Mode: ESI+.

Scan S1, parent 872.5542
86.097:37[C5H12N+] 87.100:2 125.000:9 146.982:6 162.955:10[C2H5KO4P+] 184.074:100 185.077:12 186.078:5 654.576:3 790.564:2 805.550:2 813.478:11 813.610:2 814.487:3 872.554:21[C48H84KNO8P+ (precursor)]
ID: Likely the lipid PC 40:6 (C48H84NO8P, [M+K]+). Another ion of the same compound would help confirm this. Confidence 0.83. RT = 770 s

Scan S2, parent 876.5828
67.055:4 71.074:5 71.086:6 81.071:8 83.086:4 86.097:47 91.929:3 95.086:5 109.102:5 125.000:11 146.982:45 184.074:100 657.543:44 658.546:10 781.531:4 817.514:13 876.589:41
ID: Losses from the precursor: C3H9N to 817.514. Fragments with one fitting formula: 95.086 C7H11+, 86.097 C5H12N+, 81.071 C6H9+, 71.086 C5H11+. Formula: undetermined. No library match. RT = 770 s

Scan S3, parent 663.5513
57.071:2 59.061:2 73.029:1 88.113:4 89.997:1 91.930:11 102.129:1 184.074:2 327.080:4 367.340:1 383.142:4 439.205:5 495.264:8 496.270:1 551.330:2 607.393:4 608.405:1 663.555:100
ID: Fragments with one fitting formula: 102.129 C6H16N+, 88.113 C5H14N+, 73.029 C3H5O2+, 59.061 C2H7N2+, 57.071 C4H9+. Formula: undetermined. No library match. RT = 770 s

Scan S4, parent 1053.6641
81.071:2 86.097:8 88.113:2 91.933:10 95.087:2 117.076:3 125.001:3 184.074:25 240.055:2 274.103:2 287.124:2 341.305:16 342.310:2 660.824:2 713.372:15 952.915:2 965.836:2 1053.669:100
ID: Fragments with one fitting formula: 95.087 C7H11+, 88.113 C5H14N+, 86.097 C5H12N+, 81.071 C6H9+. Formula: undetermined. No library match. RT = 770 s

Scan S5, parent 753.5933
55.055:20[C4H7+] 57.071:36[C4H9+] 69.071:60[C5H9+] 71.086:35[C5H11+] 81.071:20[C6H9+] 83.086:47[C6H11+] 85.102:21[C6H13+] 86.097:55[C5H12N+] 95.086:19[C7H11+] 97.102:39[C7H13+] 146.982:57 570.524:87 571.527:26 611.541:100 612.544:100 613.548:16 694.516:51[C38H74NNaO6P+ (loss of C3H9N)] 753.589:100[C41H83N2NaO6P+ (precursor)]
ID: C41H83N2NaO6P+; most likely C41H83N2O6P as [M+Na]+. No structure assigned. Confidence 0.75. RT = 773 s

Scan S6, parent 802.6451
60.082:3 86.097:17[C5H12N+] 91.930:5 125.000:9 184.074:100 185.078:6 186.078:3 744.592:12[C42H83NO7P+ (loss of C2H6N2)] 745.591:3
ID: Tentatively the lipid SM 39:3;O3 (C44H85N2O7P, [M+NH4]+). Confidence 0.61. RT = 773 s

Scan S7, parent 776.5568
67.055:23[C5H7+] 69.071:25[C5H9+] 81.071:35[C6H9+] 83.086:17[C6H11+] 86.097:34[C5H12N+] 93.070:15[C7H9+] 95.086:36[C7H11+] 109.102:28[C8H13+] 139.016:16[C3H8O4P+] 184.074:100 185.078:14 198.090:48[C6H17NO4P+] 361.274:20[C23H37O3+] 387.290:15[C25H39O3+] 405.277:16 409.227:14 411.225:21 741.459:18
ID: Best ion formula, uncertain: C45H79NO7P+. Likely class: Glycerophospholipids. This scan alone may not settle the call. Confidence 0.89. RT = 773 s

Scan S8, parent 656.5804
57.071:22[C4H9+] 67.055:13[C5H7+] 69.071:21[C5H9+] 71.086:23[C5H11+] 81.071:27[C6H9+] 83.086:27[C6H11+] 85.102:33[C6H13+] 95.086:30[C7H11+] 97.102:23[C7H13+] 109.102:16[C8H13+] 113.096:18[C7H13O+] 123.118:10[C9H15+] 299.258:14[C18H35O3+] 341.306:84[C21H41O3+] 342.309:13 355.285:46[C21H39O4+] 621.547:100[C39H73O5+ (loss of H2O + NH3)] 622.549:33
ID: Best ion formula, uncertain: C39H78NO6+. RT = 775 s

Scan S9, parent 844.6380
60.082:3 86.097:19[C5H12N+] 125.000:10[C2H6O4P+] 184.074:100 185.078:3 786.602:11[C44H85NO8P+ (loss of C3H6O)] 787.607:3
ID: Best ion formula, uncertain: C47H91NO9P+. Likely class: Glycerophospholipids. Confidence 0.65. RT = 776 s

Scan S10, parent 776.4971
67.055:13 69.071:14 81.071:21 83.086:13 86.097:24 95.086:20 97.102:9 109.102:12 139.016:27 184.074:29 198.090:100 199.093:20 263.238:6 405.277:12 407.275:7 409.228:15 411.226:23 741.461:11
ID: Losses from the precursor: H2O + NH3 to 741.461. Fragments with one fitting formula: 109.102 C8H13+, 97.102 C7H13+, 95.086 C7H11+, 86.097 C5H12N+, 83.086 C6H11+, 81.071 C6H9+, 69.071 C5H9+, 67.055 C5H7+. Formula: undetermined. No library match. RT = 777 s

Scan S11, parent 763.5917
60.082:5[C3H10N+] 86.097:21[C5H12N+] 87.100:5 125.000:12 184.074:100 185.077:28 186.078:15 763.596:5[C41H84N2O8P+ (precursor)]
ID: Best ion formula, uncertain: C41H84N2O8P+. Confidence 0.68. RT = 777 s

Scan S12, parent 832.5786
67.055:9[C5H7+] 71.074:8 71.086:9[C5H11+] 79.055:6[C6H7+] 81.071:10[C6H9+] 85.102:6[C6H13+] 86.097:65[C5H12N+] 91.055:8[C7H7+] 91.929:7 95.086:9[C7H11+] 146.982:100[C2H5NaO4P+] 184.074:18 341.305:11[C21H41O3+] 649.518:43 650.522:12 773.511:26[C43H75NaO8P+ (loss of C3H9N)] 774.510:8[C42H74NNaO8P+ (loss of C4H10)] 832.585:87[C46H84NNaO8P+ (precursor)]
ID: Best ion formula, uncertain: C46H84NNaO8P+. Likely class: Glycerophospholipids. Confidence 0.85. RT = 777 s

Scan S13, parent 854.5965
60.082:3 86.097:16[C5H12N+] 91.930:2 125.000:11 184.074:100 185.077:3 854.606:9
ID: Best ion formula, uncertain: C45H86NNaO10P+. Another ion of the same compound would help confirm this. Confidence 0.58. RT = 777 s

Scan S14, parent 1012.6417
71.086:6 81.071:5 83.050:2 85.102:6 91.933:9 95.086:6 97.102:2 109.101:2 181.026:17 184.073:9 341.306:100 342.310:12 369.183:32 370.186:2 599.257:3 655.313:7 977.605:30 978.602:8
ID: Losses from the precursor: H2O + NH3 to 977.605. Fragments with one fitting formula: 85.102 C6H13+, 81.071 C6H9+, 71.086 C5H11+. Formula: undetermined. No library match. RT = 778 s

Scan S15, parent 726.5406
57.071:28[C4H9+] 67.055:44[C5H7+] 69.071:23[C5H9+] 71.086:33[C5H11+] 79.055:19[C6H7+] 81.071:50[C6H9+] 83.086:17[C6H11+] 85.102:22[C6H13+] 88.113:32[C5H14N+] 91.932:15 93.071:23[C7H9+] 95.086:41[C7H11+] 109.102:15[C8H13+] 337.274:100[C21H37O3+] 363.290:47[C23H39O3+] 390.277:40[C20H41NO4P+] 585.525:71[C39H69O3+] 586.534:22[C35H73NO3P+]
ID: Tentatively the lipid PE O-36:4 (C41H76NO7P, [M+H]+). Confidence 0.56. RT = 780 s

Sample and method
Species: Homo sapiens
Acquired on: Q-Exactive
Preparation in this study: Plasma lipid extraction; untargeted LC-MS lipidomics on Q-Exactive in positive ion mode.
Material: plasma
Method: positive mode LC-MS, Q-Exactive
Clinical group: normal control
Dataset: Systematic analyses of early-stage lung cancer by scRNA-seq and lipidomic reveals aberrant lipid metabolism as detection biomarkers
